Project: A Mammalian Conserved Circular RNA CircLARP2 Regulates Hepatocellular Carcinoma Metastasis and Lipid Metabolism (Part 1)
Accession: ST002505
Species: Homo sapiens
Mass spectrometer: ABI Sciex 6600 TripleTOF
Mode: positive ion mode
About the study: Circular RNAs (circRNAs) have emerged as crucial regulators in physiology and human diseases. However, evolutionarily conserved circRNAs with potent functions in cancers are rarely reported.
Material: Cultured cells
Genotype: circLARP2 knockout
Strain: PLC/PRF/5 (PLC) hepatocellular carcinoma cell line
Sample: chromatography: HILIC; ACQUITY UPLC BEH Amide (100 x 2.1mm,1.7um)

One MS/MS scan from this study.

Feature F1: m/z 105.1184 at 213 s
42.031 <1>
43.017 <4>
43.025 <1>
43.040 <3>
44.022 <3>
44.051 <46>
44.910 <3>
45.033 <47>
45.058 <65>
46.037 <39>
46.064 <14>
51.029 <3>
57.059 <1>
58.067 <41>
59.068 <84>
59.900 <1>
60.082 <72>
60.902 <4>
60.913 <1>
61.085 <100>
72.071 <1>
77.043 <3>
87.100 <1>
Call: Not annotated.
